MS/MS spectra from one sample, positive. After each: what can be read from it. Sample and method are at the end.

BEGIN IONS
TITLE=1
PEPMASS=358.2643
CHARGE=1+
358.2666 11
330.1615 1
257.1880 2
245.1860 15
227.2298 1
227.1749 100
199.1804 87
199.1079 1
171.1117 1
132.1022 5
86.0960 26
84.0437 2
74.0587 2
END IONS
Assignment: Small ions: 132.1022 C6H14NO2+, 86.0960 C5H12N+. Possible markers: 86.0960 (leucine or isoleucine immonium). Retention 3.3 min.

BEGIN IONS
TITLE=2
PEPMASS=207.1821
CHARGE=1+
207.1845 29 C13H23N2+ (precursor)
192.1615 6
188.0159 4
151.1210 2
137.1068 100 C8H13N2+ (loss of C5H10)
129.1037 2
123.0425 3
122.0860 3
120.0814 18 C8H10N+ (loss of C5H13N)
113.0043 2
112.1136 2
110.0984 4
98.9766 3
98.0976 3
93.9887 3
82.0652 1
71.0853 17 C5H11+
56.9641 4
55.0552 2
43.0542 67 C3H7+
END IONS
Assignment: Likely formula C13H22N2 ([M+H]+, ion C13H23N2+). Retention 3.3 min.

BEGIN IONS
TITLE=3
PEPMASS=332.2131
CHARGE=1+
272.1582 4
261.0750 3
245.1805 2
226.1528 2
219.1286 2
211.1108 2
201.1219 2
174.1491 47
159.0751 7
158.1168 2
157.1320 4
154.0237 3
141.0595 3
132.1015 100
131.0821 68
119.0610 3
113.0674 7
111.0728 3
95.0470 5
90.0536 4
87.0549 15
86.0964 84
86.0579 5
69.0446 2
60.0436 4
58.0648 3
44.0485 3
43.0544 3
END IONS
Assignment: Small ions: 87.0549 C3H7N2O+, 86.0964 C5H12N+. Possible markers: 86.0964 (leucine or isoleucine immonium). Retention 3.4 min.

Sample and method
Sample origin: Penicillium atrosanguineum
Instrument: 6545 Q-TOF LC/MS
Preparation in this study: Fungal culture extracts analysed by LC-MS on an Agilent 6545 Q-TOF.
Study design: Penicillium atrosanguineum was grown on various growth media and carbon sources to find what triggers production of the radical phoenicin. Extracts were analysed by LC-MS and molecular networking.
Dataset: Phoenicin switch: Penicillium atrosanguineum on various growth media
